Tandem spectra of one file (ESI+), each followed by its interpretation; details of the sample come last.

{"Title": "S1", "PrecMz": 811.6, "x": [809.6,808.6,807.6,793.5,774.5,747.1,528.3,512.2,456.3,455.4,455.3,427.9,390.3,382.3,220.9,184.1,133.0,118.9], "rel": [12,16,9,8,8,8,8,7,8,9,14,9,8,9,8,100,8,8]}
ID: Fragments: 455.3 C20H44N2O7P+, 184.1 C5H15NO4P+. A weak lead: PC O-38:5, C46H84NO7P, [M+NH4]+. Retention 555 s.

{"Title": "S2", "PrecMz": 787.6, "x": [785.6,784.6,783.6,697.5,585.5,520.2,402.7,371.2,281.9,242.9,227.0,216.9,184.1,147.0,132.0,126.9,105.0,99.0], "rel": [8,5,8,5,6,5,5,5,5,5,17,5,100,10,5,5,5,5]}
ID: Peaks explained: 184.1 C5H15NO4P+, 147.0 C4H4O4P+. A weak lead: PC O-36:3, C44H84NO7P, [M+NH4]+. Retention 648 s.

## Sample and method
Study organism: Homo sapiens
Acquired on: maXis
Preparation in this study: Samples extracted with ethyl acetate or methanol; analysed by LC-MS/MS on a maXis qTOF instrument.
This injection: clinical group: cystic fibrosis; extract: ethyl acetate
Study: Lung cysticFibrosis tandemMS
